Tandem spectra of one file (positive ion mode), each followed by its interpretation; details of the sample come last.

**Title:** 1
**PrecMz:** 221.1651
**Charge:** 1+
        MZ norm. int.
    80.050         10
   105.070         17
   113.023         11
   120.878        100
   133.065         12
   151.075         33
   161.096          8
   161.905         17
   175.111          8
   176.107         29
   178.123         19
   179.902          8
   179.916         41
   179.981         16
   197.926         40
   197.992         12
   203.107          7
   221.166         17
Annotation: The ion is C13H21N2O+. Another ion of the same compound would help confirm this. Some main peaks are unassigned, so the spectrum may be mixed. Retention time: 0.7 min.

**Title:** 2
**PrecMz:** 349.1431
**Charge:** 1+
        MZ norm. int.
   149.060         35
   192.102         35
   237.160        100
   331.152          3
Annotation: Ranked ion formulas (unconfirmed): C14H25N2O6S+, score 0.81. Top candidate: [M+H]+ of C14H24N2O6S. If C14H25N2O6S+: fragment formulas: 237.160 C13H21N2O2+, 192.102 C11H14NO2+, 149.060 C9H9O2+. Retention time: 0.8 min.

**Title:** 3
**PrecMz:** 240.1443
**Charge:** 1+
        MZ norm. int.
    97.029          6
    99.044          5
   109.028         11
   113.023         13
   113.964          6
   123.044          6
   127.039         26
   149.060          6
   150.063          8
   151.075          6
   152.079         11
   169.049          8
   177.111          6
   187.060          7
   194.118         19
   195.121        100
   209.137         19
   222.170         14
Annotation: Tentative composition C9H22NO6+. The call may need more than this one scan. Retention time: 0.8 min.

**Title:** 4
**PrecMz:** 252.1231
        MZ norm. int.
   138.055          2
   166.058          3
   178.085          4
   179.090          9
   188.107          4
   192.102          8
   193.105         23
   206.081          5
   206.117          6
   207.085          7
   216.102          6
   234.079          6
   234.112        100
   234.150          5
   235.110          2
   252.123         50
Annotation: C13H18NO4+; most likely C13H17NO4 as [M+H]+. No structure assigned. Estimated probability 0.89. Retention time: 2.4 min.
Peak assignments: m/z 188.107 C12H14NO+ (CH2O2 + H2O lost) | m/z 192.102 C11H14NO2+ (C2H4O2 lost) | m/z 206.081 C11H12NO3+ (C2H6O lost) | m/z 206.117 C12H16NO2+ (CH2O2 lost) | m/z 216.102 C13H14NO2+ (2 H2O lost) | m/z 234.112 C13H16NO3+ (H2O lost) | m/z 252.123 precursor

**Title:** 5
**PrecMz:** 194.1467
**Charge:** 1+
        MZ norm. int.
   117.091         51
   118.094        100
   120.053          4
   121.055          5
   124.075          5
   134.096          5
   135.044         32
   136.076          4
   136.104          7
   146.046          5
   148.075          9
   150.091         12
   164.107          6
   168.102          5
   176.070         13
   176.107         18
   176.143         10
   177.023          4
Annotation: Tentative composition C9H21O4+. What was isolated is the M+1 isotope of that ion. Retention time: 3.2 min.

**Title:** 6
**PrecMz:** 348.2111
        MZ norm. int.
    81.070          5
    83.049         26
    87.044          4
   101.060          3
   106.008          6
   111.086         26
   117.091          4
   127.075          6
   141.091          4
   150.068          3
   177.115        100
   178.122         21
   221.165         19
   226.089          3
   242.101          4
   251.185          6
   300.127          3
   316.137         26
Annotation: Low-mass fragments fit 127.075 C7H11O2+, 83.049 C5H7O+. Retention time: 3.8 min.

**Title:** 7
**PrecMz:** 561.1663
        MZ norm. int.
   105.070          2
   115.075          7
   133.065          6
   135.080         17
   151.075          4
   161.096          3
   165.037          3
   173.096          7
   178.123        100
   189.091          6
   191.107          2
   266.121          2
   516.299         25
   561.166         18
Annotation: Low-mass fragments fit 135.080 C9H11O+, 115.075 C6H11O2+. Ranked ion formulas (unconfirmed): C33H25N2O7+, score 0.18. Retention time: 4.2 min.

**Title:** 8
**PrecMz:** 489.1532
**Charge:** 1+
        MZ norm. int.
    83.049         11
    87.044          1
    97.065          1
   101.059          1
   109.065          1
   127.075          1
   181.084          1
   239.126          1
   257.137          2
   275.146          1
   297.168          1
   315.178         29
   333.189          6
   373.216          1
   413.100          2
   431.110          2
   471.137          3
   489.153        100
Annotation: Low-mass fragments fit 101.059 C5H9O2+, 83.049 C5H7O+. Retention time: 4.3 min.

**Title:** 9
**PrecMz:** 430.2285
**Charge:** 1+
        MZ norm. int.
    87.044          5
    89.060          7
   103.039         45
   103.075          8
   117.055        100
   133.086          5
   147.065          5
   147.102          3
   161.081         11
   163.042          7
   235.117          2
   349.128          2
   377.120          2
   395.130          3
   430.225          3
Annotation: [M+NH4]+ of C17H32O11, probably COC(=O)COCCOCCOCCOCCOCCOCCOCC(=O)O. Class: Carboxylic acids and derivatives. Estimated probability 0.74. Retention time: 4.5 min.
Chance of each structure for C17H32O11 [M+NH4]+: COC(=O)COCCOCCOCCOCCOCCOCCOCC(=O)O (74%) | something else (26%)
Peak assignments: m/z 87.044 C4H7O2+ | m/z 89.060 C4H9O2+ | m/z 103.039 C4H7O3+ | m/z 103.075 C5H11O2+ | m/z 117.055 C5H9O3+ from *CCOCC(=O)OC | m/z 133.086 C6H13O3+ | m/z 147.065 C6H11O4+ | m/z 161.081 C7H13O4+ from *CCOCCOCC(=O)OC | m/z 430.225 precursor

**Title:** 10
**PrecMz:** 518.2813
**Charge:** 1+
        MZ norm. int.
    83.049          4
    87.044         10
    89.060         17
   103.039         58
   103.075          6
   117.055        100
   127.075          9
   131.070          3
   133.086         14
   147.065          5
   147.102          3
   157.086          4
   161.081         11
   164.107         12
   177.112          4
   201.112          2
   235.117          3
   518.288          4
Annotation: Tentatively COC(=O)COCCOCCOCCOCCOCCOCCOCCOCCOCC(=O)O (C21H40O13, [M+NH4]+). Class: Carboxylic acids and derivatives. Estimated probability 0.66. Retention time: 4.9 min.
Chance of each structure for C21H40O13 [M+NH4]+: COC(=O)COCCOCCOCCOCCOCCOCCOCCOCCOCC(=O)O (66%) | something else (34%)
Peak assignments: m/z 87.044 C4H7O2+ | m/z 89.060 C4H9O2+ | m/z 103.039 C4H7O3+ | m/z 103.075 C5H11O2+ | m/z 117.055 C5H9O3+ | m/z 127.075 C7H11O2+ | m/z 133.086 C6H13O3+ | m/z 147.065 C6H11O4+ | m/z 161.081 C7H13O4+ | m/z 164.107 C10H14NO+

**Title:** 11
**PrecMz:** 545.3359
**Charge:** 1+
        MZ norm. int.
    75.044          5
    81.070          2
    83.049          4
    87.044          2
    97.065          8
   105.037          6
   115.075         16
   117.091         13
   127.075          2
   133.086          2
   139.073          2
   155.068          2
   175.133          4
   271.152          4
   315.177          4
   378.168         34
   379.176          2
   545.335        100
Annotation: Low-mass fragments fit 133.086 C6H13O3+, 127.075 C7H11O2+, 117.091 C6H13O2+, 115.075 C6H11O2+, 97.065 C6H9O+, 87.044 C4H7O2+, 83.049 C5H7O+, 81.070 C6H9+, 75.044 C3H7O2+. Retention time: 5.0 min.

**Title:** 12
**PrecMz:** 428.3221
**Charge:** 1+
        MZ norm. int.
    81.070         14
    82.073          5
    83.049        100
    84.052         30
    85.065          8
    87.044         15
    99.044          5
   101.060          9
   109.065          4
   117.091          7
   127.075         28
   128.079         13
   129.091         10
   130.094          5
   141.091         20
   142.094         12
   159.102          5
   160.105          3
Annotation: Tentative composition C20H46NO8+. The call may need more than this one scan. Estimated probability 0.64. Retention time: 5.3 min.
Peak assignments: m/z 81.070 C6H9+ | m/z 83.049 C5H7O+ | m/z 85.065 C5H9O+ | m/z 87.044 C4H7O2+ | m/z 99.044 C5H7O2+ | m/z 101.060 C5H9O2+ | m/z 117.091 C6H13O2+ | m/z 127.075 C7H11O2+ | m/z 129.091 C7H13O2+ | m/z 141.091 C8H13O2+ | m/z 159.102 C8H15O3+

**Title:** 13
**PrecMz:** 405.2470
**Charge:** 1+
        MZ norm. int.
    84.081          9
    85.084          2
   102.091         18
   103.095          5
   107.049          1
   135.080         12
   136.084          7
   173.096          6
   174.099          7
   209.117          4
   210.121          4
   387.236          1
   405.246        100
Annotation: C23H34NO5+; most likely C23H33NO5 as [M+H]+. No structure assigned. Class: Benzene and substituted derivatives. What was isolated is the M+1 isotope of that ion. Estimated probability 0.90. Retention time: 5.8 min.

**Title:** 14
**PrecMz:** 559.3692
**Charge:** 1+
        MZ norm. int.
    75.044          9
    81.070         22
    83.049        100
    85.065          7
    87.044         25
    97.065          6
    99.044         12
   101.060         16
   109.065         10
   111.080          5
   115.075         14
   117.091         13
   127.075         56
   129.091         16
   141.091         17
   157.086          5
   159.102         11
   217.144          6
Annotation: Low-mass fragments fit 159.102 C8H15O3+, 157.086 C8H13O3+, 141.091 C8H13O2+, 129.091 C7H13O2+, 127.075 C7H11O2+, 117.091 C6H13O2+, 115.075 C6H11O2+, 111.080 C7H11O+, 109.065 C7H9O+, 101.060 C5H9O2+, 99.044 C5H7O2+, 97.065 C6H9O+, 87.044 C4H7O2+, 85.065 C5H9O+, 83.049 C5H7O+, 81.070 C6H9+, 75.044 C3H7O2+. Ranked ion formulas (unconfirmed): C26H55O12+, score 0.49. Retention time: 6.0 min.

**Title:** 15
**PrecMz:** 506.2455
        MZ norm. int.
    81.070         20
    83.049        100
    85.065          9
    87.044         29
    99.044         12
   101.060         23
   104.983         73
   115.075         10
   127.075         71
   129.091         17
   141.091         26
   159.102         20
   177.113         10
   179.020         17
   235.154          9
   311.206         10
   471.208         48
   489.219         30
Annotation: Tentative composition C20H44NO9S2+. Estimated probability 0.61. Retention time: 6.0 min.
Peak assignments: m/z 81.070 C6H9+ | m/z 83.049 C5H7O+ | m/z 85.065 C5H9O+ | m/z 87.044 C4H7O2+ | m/z 99.044 C5H7O2+ | m/z 101.060 C5H9O2+ | m/z 115.075 C6H11O2+ | m/z 127.075 C7H11O2+ | m/z 129.091 C7H13O2+ | m/z 141.091 C8H13O2+ | m/z 159.102 C8H15O3+ | m/z 177.113 C8H17O4+ | m/z 311.206 C14H31O7+ (C6H13NO2S2 lost) | m/z 471.208 C20H39O8S2+ (H2O + NH3 lost) | m/z 489.219 C20H41O9S2+ (NH3 lost)

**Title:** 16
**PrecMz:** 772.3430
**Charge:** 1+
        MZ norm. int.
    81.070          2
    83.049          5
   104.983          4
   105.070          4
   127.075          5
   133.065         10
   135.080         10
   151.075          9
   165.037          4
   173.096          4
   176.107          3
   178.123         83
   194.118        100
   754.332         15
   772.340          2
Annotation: Neutral losses: H2O to 754.332. Low-mass fragments fit 151.075 C9H11O2+, 135.080 C9H11O+. Retention time: 6.0 min.

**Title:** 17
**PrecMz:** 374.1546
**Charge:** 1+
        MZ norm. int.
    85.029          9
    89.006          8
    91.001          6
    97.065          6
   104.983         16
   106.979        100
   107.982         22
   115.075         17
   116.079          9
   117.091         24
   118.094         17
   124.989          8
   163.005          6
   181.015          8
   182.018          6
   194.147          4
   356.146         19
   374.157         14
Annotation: Low-mass fragments fit 117.091 C6H13O2+, 115.075 C6H11O2+, 97.065 C6H9O+, 85.029 C4H5O2+. Retention time: 6.3 min.

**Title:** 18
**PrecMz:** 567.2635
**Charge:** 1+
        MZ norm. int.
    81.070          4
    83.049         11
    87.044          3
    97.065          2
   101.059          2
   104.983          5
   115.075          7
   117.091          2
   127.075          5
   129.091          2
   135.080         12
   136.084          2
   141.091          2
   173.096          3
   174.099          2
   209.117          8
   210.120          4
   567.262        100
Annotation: Low-mass fragments fit 173.096 C12H13O+, 141.091 C8H13O2+, 135.080 C9H11O+, 129.091 C7H13O2+, 127.075 C7H11O2+, 117.091 C6H13O2+, 115.075 C6H11O2+, 101.059 C5H9O2+, 97.065 C6H9O+, 87.044 C4H7O2+, 83.049 C5H7O+, 81.070 C6H9+. Retention time: 9.2 min.

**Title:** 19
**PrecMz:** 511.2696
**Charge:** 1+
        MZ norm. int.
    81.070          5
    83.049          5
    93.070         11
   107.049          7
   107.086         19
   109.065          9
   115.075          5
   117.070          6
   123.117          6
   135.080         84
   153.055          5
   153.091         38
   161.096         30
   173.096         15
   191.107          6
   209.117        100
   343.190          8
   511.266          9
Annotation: Tentative composition C30H39O7+. Estimated probability 0.57. Retention time: 9.8 min.
Peak assignments: m/z 81.070 C6H9+ | m/z 83.049 C5H7O+ | m/z 93.070 C7H9+ | m/z 107.049 C7H7O+ | m/z 107.086 C8H11+ | m/z 109.065 C7H9O+ | m/z 115.075 C6H11O2+ | m/z 117.070 C9H9+ | m/z 123.117 C9H15+ | m/z 135.080 C9H11O+ | m/z 153.055 C8H9O3+ | m/z 153.091 C9H13O2+ | m/z 161.096 C11H13O+ | m/z 173.096 C12H13O+ | m/z 191.107 C12H15O2+ | m/z 209.117 C12H17O3+ | m/z 343.190 C21H27O4+ (C9H12O3 lost) | m/z 511.266 precursor

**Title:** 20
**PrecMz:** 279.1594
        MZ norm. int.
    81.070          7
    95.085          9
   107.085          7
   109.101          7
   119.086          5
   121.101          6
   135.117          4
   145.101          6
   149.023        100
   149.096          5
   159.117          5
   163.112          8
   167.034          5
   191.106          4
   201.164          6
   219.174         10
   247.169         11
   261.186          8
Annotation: C16H23O4+; most likely C16H22O4 as [M+H]+. No structure assigned. Class: Benzene and substituted derivatives. Estimated probability 1.00. Retention time: 10.2 min.
Chance of each structure for C16H22O4 [M+H]+: Dibutyl phthalate, CCCCOC(=O)c1ccccc1C(=O)OCCCC (30%) | Diisobutyl phthalate, CC(C)COC(=O)c1ccccc1C(=O)OCC(C)C (7%) | di-sec-butyl phthalate, CCC(C)OC(=O)c1ccccc1C(=O)OC(C)CC (6%) | MEHP, CCCCC(CC)COC(=O)c1ccccc1C(=O)O (5%) | Octyl hydrogen phthalate, CCCCCCCCOC(=O)c1ccccc1C(=O)O (3%) | something else (49%)
Peak assignments: m/z 81.070 C6H9+ (C10H14O4 lost) | m/z 95.085 C7H11+ (C9H12O4 lost) | m/z 107.085 C8H11+ (C8H12O4 lost) | m/z 109.101 C8H13+ (C8H10O4 lost) | m/z 119.086 C9H11+ (C7H12O4 lost) | m/z 121.101 C9H13+ (C7H10O4 lost) | m/z 135.117 C10H15+ (C6H8O4 lost) | m/z 145.101 C11H13+ (C5H10O4 lost) | m/z 149.023 C8H5O3+ (C8H18O lost) | m/z 149.096 C10H13O+ (C6H10O3 lost) | m/z 159.117 C12H15+ (C4H8O4 lost) | m/z 163.112 C11H15O+ (C5H8O3 lost) | m/z 167.034 C8H7O4+ (C8H16 lost) | m/z 191.106 C12H15O2+ (C4H8O2 lost) | m/z 201.164 C15H21+ (CH2O4 lost)

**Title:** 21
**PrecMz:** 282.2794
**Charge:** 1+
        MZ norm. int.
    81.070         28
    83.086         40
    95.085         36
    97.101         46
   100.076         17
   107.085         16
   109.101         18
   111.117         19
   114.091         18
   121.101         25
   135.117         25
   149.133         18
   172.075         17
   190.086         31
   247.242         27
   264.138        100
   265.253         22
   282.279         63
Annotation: The ion is C18H36NO+. Estimated probability 1.00. Retention time: 10.2 min.
Peak assignments: m/z 81.070 C6H9+ | m/z 83.086 C6H11+ (C12H25NO lost) | m/z 95.085 C7H11+ (C11H25NO lost) | m/z 97.101 C7H13+ (C11H23NO lost) | m/z 100.076 C5H10NO+ (C13H26 lost) | m/z 107.085 C8H11+ (C10H25NO lost) | m/z 109.101 C8H13+ (C10H23NO lost) | m/z 111.117 C8H15+ (C10H21NO lost) | m/z 114.091 C6H12NO+ (C12H24 lost) | m/z 121.101 C9H13+ (C9H23NO lost) | m/z 135.117 C10H15+ (C8H21NO lost) | m/z 149.133 C11H17+ (C7H19NO lost) | m/z 247.242 C18H31+ (H2O + NH3 lost) | m/z 265.253 C18H33O+ (NH3 lost) | m/z 282.279 precursor

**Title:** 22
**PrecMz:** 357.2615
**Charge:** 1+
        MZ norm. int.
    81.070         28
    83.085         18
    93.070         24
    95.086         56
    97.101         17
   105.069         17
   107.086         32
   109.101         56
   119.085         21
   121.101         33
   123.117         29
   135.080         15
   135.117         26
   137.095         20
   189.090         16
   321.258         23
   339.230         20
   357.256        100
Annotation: Low-mass fragments fit 135.117 C10H15+, 123.117 C9H15+, 121.101 C9H13+, 119.085 C9H11+, 109.101 C8H13+, 107.086 C8H11+, 105.069 C8H9+, 97.101 C7H13+, 95.086 C7H11+, 93.070 C7H9+, 83.085 C6H11+, 81.070 C6H9+. Ranked ion formulas (unconfirmed): C18H38NaO5+, score 0.10. Retention time: 10.4 min.

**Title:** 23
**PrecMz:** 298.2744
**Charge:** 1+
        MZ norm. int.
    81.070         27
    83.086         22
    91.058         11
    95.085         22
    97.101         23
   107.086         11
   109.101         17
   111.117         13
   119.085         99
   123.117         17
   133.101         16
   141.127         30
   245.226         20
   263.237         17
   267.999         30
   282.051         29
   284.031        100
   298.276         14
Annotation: Tentative composition C18H36NO2+. Estimated probability 0.89. Retention time: 10.5 min.
Peak assignments: m/z 81.070 C6H9+ | m/z 83.086 C6H11+ | m/z 95.085 C7H11+ | m/z 97.101 C7H13+ | m/z 107.086 C8H11+ (C10H25NO2 lost) | m/z 109.101 C8H13+ (C10H23NO2 lost) | m/z 111.117 C8H15+ (C10H21NO2 lost) | m/z 119.085 C9H11+ (C9H25NO2 lost) | m/z 123.117 C9H15+ (C9H21NO2 lost) | m/z 133.101 C10H13+ (C8H23NO2 lost) | m/z 141.127 C9H17O+ (C9H19NO lost) | m/z 245.226 C18H29+ (2 H2O + NH3 lost) | m/z 263.237 C18H31O+ (H2O + NH3 lost) | m/z 298.276 precursor

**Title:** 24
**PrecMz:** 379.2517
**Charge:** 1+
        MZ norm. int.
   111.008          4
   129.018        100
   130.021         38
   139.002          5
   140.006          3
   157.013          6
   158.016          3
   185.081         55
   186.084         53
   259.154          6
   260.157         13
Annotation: Tentatively Tributyl citrate, CCCCOC(=O)CC(O)(CC(=O)OCCCC)C(=O)OCCCC (C18H32O7, [M+NH4]+). Class: Carboxylic acids and derivatives. What was isolated is the M+1 isotope of that ion. Estimated probability 0.68. Retention time: 10.6 min.

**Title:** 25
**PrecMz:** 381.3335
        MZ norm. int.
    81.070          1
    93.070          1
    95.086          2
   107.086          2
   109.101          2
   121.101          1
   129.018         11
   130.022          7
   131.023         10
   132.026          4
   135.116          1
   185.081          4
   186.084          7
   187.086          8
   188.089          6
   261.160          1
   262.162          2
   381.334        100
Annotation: Low-mass fragments fit 135.116 C10H15+, 129.018 C5H5O4+, 121.101 C9H13+, 109.101 C8H13+, 107.086 C8H11+, 95.086 C7H11+, 93.070 C7H9+, 81.070 C6H9+. Retention time: 10.6 min.

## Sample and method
Source given for the study: environmental samples
Acquired on: Q Exactive
Preparation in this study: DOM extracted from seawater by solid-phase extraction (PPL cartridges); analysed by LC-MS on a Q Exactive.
Sample metadata: method: Q Exactive LC-MS; setting: coral reef; material: coral reef seawater dissolved organic matter; extract: solid-phase extraction (PPL)
Study: DOM - Curacao Coral Reef
